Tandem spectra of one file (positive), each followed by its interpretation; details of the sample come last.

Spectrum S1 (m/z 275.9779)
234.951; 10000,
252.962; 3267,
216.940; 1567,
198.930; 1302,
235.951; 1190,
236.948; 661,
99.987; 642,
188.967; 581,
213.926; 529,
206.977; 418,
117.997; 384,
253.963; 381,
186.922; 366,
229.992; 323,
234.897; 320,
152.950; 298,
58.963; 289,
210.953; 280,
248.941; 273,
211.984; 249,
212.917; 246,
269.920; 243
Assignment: Reads as inorganic or metal-containing ion. Confidence 0.80. tR 3.6 min.

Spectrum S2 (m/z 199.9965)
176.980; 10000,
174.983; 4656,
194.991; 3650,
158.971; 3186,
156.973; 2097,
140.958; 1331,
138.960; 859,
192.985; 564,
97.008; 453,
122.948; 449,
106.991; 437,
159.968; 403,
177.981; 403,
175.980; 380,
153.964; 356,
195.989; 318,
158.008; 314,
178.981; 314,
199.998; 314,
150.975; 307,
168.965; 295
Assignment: Reads as inorganic or metal-containing ion. Confidence 0.80. tR 3.7 min.

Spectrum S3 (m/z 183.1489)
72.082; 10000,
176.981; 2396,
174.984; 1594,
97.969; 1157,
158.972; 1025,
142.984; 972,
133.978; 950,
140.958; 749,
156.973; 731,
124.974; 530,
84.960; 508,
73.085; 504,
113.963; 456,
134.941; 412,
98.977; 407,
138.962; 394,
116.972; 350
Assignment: Tentative composition C10H19N2O+. Confidence 0.80. tR 4.1 min.
Assigned peaks: 72.082: C4H10N+ (loss of C6H9NO)

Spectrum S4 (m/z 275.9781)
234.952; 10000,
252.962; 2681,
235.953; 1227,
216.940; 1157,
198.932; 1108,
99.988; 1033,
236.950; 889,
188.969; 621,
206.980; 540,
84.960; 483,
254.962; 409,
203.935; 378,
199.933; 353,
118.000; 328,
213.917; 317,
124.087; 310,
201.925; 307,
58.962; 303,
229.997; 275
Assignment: Reads as inorganic or metal-containing ion. Confidence 0.80. tR 4.1 min.

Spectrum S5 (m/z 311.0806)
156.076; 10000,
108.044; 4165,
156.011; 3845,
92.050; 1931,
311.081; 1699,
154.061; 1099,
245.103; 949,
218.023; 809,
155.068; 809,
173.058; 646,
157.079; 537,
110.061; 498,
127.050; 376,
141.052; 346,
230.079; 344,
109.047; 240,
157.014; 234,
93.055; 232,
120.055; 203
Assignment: Likely Sulfadimethoxine, COc1cc(NS(=O)(=O)c2ccc(N)cc2)nc(OC)n1 (C12H14N4O4S, [M+H]+). Class: Benzene and substituted derivatives. Confidence 0.79. tR 4.2 min.
Assigned peaks: 92.050: C6H6N+ (piece *c1ccc(N)cc1); 108.044: C6H6NO+; 110.061: C6H8NO+; 154.061: C6H8N3O2+ (piece *Nc1cc(OC)nc(OC)n1); 156.011: C6H6NO2S+ (piece *S(=O)(=O)c1ccc(N)cc1); 156.076: C6H10N3O2+ (piece *Nc1cc(OC)nc(OC)n1); 218.023: C6H8N3O4S+ (piece *S(=O)(=O)Nc1cc(OC)nc(OC)n1); 245.103: C12H13N4O2+ (loss of H2O2S); 311.081: precursor
Possible structures for C12H14N4O4S [M+H]+ (probability): Sulfadimethoxine, COc1cc(NS(=O)(=O)c2ccc(N)cc2)nc(OC)n1 79%; sulphamoprine, COc1cc(OC)nc(NS(=O)(=O)c2ccc(N)cc2)n1 9%; Sulfadoxine, COc1ncnc(NS(=O)(=O)c2ccc(N)cc2)c1OC 5%; other 7%

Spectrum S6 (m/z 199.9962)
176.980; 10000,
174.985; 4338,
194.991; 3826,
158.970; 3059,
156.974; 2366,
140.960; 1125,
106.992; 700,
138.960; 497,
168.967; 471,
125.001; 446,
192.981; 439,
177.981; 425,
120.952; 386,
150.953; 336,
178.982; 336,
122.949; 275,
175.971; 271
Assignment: Reads as inorganic or metal-containing ion. Confidence 0.80. tR 4.2 min.

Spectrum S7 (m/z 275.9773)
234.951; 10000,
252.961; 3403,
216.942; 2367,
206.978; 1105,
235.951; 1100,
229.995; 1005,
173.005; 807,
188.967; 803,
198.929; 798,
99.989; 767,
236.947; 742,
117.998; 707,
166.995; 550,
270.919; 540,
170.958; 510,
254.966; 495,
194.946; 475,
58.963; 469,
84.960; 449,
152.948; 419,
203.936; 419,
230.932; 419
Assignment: Reads as inorganic or metal-containing ion. Confidence 0.80. tR 4.7 min.

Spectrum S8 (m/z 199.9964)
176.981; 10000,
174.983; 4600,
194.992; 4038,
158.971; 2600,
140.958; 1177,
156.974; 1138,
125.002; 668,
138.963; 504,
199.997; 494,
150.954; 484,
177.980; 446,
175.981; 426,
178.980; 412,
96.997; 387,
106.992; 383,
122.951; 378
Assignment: Reads as inorganic or metal-containing ion. Confidence 0.80. tR 4.7 min.

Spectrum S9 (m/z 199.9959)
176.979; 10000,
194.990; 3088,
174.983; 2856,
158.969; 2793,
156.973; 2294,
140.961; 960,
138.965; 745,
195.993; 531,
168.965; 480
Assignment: Reads as inorganic or metal-containing ion. Confidence 0.80. tR 5.8 min.

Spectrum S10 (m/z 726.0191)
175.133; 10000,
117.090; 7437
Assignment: Tentative composition C26H30Br2N7O4S2+. A better scan would help confirm this. Confidence 0.74. tR 9.4 min.
Assigned peaks: 175.133: C9H19O3+

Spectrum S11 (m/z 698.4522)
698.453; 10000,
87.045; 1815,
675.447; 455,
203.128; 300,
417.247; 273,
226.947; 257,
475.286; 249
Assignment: Reads as siloxane background ion. A better scan would help confirm this. Confidence 0.93. tR 9.7 min.

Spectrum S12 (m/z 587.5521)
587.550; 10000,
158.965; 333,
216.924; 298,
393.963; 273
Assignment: Reads as inorganic or metal-containing ion. A better scan would help confirm this. Confidence 0.78. tR 10.2 min.

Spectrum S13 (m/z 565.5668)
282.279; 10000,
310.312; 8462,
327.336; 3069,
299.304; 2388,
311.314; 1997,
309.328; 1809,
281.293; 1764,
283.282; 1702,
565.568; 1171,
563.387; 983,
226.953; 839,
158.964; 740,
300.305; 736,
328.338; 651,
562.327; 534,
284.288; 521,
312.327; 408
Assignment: [M+H]+ of C36H72N2O2; probably N-[2-(hexadecanoylamino)ethyl]octadecanamide, CCCCCCCCCCCCCCCCCC(=O)NCCNC(=O)CCCCCCCCCCCCCCC or a near isomer. Class: Fatty Acyls. Confidence 0.73. tR 10.2 min.
Assigned peaks: 282.279: C18H36NO+; 299.304: C18H39N2O+; 309.328: C20H41N2+; 310.312: C20H40NO+; 312.327: C20H42NO+; 327.336: C20H43N2O+; 565.568: precursor
Possible structures for C36H72N2O2 [M+H]+ (probability): N-[2-(hexadecanoylamino)ethyl]octadecanamide, CCCCCCCCCCCCCCCCCC(=O)NCCNC(=O)CCCCCCCCCCCCCCC 73%; other 27%

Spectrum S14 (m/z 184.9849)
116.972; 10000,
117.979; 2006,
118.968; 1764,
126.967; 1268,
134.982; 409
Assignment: Reads as inorganic or metal-containing ion. Confidence 0.80. tR 10.9 min.

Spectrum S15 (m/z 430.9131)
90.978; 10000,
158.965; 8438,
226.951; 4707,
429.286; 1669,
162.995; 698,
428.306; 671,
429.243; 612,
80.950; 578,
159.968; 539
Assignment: Reads as inorganic or metal-containing ion. Confidence 0.80. tR 11.0 min.

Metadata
Organism: Mus musculus
MS platform: maXis
Preparation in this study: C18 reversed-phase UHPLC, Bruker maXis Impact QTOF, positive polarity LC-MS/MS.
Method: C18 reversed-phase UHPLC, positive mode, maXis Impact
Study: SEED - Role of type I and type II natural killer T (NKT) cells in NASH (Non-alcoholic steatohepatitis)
